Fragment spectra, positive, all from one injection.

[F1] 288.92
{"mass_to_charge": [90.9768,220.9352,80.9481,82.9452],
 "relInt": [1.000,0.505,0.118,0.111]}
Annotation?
Reads as inorganic or metal-containing ion. (p = 0.80). tR 0.6 min.

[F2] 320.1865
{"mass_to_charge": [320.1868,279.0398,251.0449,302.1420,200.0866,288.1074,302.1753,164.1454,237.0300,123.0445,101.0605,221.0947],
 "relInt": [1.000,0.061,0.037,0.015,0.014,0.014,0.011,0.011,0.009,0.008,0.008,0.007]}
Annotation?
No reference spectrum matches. Formula: undetermined. Fragments with one fitting formula: 123.0445 C7H7O2+. tR 0.7 min.

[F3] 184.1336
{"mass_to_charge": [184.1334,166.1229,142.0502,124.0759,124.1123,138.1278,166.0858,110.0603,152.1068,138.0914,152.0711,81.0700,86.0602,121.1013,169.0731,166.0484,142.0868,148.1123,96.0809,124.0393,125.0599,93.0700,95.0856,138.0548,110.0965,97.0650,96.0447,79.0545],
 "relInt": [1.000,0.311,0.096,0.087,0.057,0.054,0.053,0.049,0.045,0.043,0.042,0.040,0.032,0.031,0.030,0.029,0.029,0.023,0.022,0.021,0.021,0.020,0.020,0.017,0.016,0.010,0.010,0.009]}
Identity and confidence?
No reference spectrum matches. Formula: undetermined. Fragments with one fitting formula: 166.1229 C10H16NO+, 152.1068 C9H14NO+, 142.0868 C7H12NO2+, 138.1278 C9H16N+, 138.0914 C8H12NO+, 125.0599 C7H9O2+, 124.1123 C8H14N+, 124.0759 C7H10NO+, 121.1013 C9H13+, 110.0965 C7H12N+, 110.0603 C6H8NO+, 96.0809 C6H10N+, 95.0856 C7H11+, 93.0700 C7H9+, 86.0602 C4H8NO+, 81.0700 C6H9+. tR 1.2 min.

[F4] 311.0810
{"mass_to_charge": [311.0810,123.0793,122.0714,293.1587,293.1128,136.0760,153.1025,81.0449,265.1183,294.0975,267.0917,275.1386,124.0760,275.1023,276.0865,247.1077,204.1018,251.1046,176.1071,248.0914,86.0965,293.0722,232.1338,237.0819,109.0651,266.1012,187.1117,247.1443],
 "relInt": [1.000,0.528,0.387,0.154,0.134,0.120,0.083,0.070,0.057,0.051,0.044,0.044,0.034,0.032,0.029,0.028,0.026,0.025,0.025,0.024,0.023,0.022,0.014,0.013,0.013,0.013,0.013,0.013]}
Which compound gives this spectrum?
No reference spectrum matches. Formula: undetermined. Fragments with one fitting formula: 153.1025 C8H13N2O+, 136.0760 C8H10NO+, 124.0760 C7H10NO+, 122.0714 C6H8N3+, 81.0449 C4H5N2+. tR 1.8 min.

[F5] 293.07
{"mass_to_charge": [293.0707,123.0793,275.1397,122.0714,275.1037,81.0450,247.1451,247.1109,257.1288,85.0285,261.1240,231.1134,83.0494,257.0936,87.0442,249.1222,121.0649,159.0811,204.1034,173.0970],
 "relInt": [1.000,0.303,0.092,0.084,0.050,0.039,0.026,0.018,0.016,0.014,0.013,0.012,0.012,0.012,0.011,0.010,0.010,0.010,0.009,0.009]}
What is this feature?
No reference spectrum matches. Formula: undetermined. Fragments with one fitting formula: 122.0714 C6H8N3+, 81.0450 C4H5N2+. tR 2.2 min.

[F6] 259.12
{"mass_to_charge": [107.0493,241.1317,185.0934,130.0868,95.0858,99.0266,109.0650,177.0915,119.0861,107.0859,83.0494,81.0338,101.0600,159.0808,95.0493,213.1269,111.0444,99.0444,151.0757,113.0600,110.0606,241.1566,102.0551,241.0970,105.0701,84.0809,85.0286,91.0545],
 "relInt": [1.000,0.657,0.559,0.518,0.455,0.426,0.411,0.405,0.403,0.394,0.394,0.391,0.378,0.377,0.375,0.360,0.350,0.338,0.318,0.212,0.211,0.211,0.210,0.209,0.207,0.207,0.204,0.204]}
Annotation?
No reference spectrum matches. Formula: undetermined. Fragments with one fitting formula: 151.0757 C9H11O2+, 130.0868 C6H12NO2+, 119.0861 C9H11+, 113.0600 C6H9O2+, 111.0444 C6H7O2+, 110.0606 C6H8NO+, 109.0650 C7H9O+, 107.0859 C8H11+, 107.0493 C7H7O+, 105.0701 C8H9+, 102.0551 C4H8NO2+, 101.0600 C5H9O2+, 99.0444 C5H7O2+, 95.0858 C7H11+, 95.0493 C6H7O+, 91.0545 C7H7+, 85.0286 C4H5O2+, 84.0809 C5H10N+, 83.0494 C5H7O+, 81.0338 C5H5O+. tR 2.2 min.

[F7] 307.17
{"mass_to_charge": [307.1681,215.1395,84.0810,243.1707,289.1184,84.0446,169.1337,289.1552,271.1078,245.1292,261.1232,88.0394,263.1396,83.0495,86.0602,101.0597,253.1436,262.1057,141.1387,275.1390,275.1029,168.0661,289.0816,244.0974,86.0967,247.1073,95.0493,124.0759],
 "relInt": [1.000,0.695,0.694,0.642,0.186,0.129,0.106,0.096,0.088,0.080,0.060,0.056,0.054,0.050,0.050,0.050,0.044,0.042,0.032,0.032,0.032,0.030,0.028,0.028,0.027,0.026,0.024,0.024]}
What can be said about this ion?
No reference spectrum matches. Formula: undetermined. Fragments with one fitting formula: 169.1337 C9H17N2O+, 101.0597 C5H9O2+, 88.0394 C3H6NO2+, 86.0602 C4H8NO+, 84.0810 C5H10N+, 84.0446 C4H6NO+, 83.0495 C5H7O+. tR 2.6 min.

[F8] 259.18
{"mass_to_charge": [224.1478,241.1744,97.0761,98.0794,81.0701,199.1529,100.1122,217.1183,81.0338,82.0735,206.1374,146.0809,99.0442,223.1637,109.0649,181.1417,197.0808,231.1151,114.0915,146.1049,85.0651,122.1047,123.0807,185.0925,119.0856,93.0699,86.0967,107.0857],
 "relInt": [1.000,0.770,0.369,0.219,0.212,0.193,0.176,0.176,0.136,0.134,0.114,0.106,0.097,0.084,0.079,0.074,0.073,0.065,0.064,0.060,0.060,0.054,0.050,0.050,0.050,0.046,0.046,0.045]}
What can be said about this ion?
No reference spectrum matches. Formula: undetermined. Fragments with one fitting formula: 123.0807 C8H11O+, 114.0915 C6H12NO+, 109.0649 C7H9O+, 100.1122 C6H14N+, 97.0761 C5H9N2+, 85.0651 C5H9O+, 81.0701 C6H9+, 81.0338 C5H5O+. tR 2.9 min.

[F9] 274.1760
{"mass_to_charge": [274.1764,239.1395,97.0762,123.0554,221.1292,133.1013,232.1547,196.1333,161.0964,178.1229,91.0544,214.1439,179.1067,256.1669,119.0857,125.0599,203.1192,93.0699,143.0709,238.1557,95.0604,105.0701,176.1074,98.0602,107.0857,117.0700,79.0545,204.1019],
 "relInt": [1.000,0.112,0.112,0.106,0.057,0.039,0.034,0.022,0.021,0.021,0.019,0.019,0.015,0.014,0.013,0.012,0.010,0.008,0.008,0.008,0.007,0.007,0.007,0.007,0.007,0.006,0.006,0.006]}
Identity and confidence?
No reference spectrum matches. Formula: undetermined. Fragments with one fitting formula: 143.0709 C7H11O3+, 133.1013 C10H13+, 125.0599 C7H9O2+, 119.0857 C9H11+, 107.0857 C8H11+, 98.0602 C5H8NO+, 97.0762 C5H9N2+, 95.0604 C5H7N2+, 93.0699 C7H9+, 91.0544 C7H7+, 79.0545 C6H7+. tR 2.9 min.

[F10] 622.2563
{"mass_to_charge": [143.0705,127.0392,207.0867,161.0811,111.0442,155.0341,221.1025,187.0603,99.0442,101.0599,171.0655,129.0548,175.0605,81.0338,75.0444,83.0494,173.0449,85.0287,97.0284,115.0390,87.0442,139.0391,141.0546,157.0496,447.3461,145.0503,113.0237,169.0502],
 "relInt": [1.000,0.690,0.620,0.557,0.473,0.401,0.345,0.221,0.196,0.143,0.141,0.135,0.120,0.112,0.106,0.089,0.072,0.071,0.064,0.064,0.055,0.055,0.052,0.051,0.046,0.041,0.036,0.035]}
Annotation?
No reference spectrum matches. Formula: undetermined. Fragments with one fitting formula: 173.0449 C7H9O5+, 171.0655 C8H11O4+, 161.0811 C7H13O4+, 157.0496 C7H9O4+, 155.0341 C7H7O4+, 143.0705 C7H11O3+, 141.0546 C7H9O3+, 139.0391 C7H7O3+, 129.0548 C6H9O3+, 127.0392 C6H7O3+, 115.0390 C5H7O3+, 111.0442 C6H7O2+, 101.0599 C5H9O2+, 99.0442 C5H7O2+, 97.0284 C5H5O2+, 87.0442 C4H7O2+, 85.0287 C4H5O2+, 83.0494 C5H7O+, 81.0338 C5H5O+, 75.0444 C3H7O2+. tR 3.2 min.

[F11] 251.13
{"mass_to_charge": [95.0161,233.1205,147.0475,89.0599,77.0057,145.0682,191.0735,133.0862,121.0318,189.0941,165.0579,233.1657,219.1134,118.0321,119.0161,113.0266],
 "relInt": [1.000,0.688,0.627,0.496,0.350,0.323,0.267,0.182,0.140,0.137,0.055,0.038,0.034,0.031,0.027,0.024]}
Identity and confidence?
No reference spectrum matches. Formula: undetermined. Fragments with one fitting formula: 133.0862 C6H13O3+, 89.0599 C4H9O2+. tR 3.3 min.

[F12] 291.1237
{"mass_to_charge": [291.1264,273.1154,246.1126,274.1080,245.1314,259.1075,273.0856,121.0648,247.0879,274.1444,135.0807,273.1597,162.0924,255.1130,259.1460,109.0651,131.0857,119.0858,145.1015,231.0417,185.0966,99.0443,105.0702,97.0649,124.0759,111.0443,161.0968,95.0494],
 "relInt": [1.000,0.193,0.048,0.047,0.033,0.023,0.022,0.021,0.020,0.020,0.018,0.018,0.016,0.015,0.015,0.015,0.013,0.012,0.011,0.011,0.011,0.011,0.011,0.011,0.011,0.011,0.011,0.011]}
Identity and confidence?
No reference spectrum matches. Formula: undetermined. Fragments with one fitting formula: 145.1015 C11H13+, 135.0807 C9H11O+, 131.0857 C10H11+, 124.0759 C7H10NO+, 121.0648 C8H9O+, 119.0858 C9H11+, 111.0443 C6H7O2+, 109.0651 C7H9O+, 105.0702 C8H9+, 99.0443 C5H7O2+, 97.0649 C6H9O+, 95.0494 C6H7O+. tR 3.3 min.

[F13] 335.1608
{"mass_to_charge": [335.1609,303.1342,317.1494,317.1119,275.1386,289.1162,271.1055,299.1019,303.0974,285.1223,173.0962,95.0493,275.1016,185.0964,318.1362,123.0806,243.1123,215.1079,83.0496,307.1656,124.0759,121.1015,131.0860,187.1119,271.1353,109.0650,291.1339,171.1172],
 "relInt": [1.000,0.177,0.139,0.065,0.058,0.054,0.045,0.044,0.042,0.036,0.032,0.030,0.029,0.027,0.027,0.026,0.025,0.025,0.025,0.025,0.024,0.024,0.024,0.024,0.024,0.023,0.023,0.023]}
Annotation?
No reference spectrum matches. Formula: undetermined. Fragments with one fitting formula: 171.1172 C13H15+, 131.0860 C10H11+, 124.0759 C7H10NO+, 123.0806 C8H11O+, 121.1015 C9H13+, 109.0650 C7H9O+, 95.0493 C6H7O+, 83.0496 C5H7O+. tR 3.5 min.

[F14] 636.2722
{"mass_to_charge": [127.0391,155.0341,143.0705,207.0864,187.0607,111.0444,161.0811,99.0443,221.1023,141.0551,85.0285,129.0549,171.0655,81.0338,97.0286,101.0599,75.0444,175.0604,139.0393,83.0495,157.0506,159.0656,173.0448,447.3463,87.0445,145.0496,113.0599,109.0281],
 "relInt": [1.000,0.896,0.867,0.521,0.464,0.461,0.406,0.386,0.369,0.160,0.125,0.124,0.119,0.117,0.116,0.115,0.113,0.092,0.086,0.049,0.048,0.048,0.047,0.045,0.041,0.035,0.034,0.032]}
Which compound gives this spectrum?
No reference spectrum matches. Formula: undetermined. Fragments with one fitting formula: 171.0655 C8H11O4+, 161.0811 C7H13O4+, 155.0341 C7H7O4+, 143.0705 C7H11O3+, 141.0551 C7H9O3+, 139.0393 C7H7O3+, 129.0549 C6H9O3+, 127.0391 C6H7O3+, 111.0444 C6H7O2+, 101.0599 C5H9O2+, 99.0443 C5H7O2+, 97.0286 C5H5O2+, 85.0285 C4H5O2+, 81.0338 C5H5O+, 75.0444 C3H7O2+. tR 3.5 min.

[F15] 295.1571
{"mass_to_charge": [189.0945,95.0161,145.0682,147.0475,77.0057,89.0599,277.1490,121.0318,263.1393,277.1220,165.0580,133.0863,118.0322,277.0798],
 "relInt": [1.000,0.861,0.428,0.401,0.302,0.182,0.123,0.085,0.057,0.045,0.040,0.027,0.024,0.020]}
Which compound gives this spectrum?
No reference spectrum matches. Formula: undetermined. Fragments with one fitting formula: 89.0599 C4H9O2+. tR 3.6 min.

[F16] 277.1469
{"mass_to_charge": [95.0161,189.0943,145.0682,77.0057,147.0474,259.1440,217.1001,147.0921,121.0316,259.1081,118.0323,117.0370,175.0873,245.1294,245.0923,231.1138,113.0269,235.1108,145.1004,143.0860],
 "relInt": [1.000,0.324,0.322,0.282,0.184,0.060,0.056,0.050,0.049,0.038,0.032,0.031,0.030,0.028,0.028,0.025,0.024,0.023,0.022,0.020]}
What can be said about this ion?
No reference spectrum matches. Formula: undetermined. Fragments with one fitting formula: 147.0921 C9H11N2+. tR 3.7 min.

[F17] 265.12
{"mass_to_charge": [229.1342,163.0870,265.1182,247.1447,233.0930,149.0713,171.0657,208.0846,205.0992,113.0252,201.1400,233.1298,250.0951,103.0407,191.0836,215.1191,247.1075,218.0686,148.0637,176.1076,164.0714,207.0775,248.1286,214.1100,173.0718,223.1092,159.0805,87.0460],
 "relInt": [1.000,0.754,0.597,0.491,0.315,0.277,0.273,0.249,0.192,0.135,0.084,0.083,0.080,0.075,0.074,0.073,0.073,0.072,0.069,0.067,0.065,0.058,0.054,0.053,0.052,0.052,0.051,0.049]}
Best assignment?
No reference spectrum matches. Formula: undetermined. Fragments with one fitting formula: 171.0657 C8H11O4+. tR 3.7 min.

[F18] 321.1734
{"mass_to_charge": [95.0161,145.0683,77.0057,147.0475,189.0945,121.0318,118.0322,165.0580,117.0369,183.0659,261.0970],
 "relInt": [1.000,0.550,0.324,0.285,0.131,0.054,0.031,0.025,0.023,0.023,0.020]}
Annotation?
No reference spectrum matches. Formula: undetermined. tR 3.9 min.

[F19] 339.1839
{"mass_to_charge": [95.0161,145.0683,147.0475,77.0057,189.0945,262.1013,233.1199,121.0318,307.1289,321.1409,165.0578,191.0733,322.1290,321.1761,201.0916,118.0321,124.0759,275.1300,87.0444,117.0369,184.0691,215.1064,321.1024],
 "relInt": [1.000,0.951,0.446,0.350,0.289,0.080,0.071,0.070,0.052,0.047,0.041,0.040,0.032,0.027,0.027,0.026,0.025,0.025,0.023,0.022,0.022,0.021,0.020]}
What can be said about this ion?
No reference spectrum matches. Formula: undetermined. tR 3.9 min.

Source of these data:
Source given for the study: environmental samples
MS platform: Q Exactive
Preparation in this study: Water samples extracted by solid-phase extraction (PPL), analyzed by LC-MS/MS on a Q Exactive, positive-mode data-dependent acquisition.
Extract: solid-phase extraction (PPL)
Setting: coral reef, Moorea
Material: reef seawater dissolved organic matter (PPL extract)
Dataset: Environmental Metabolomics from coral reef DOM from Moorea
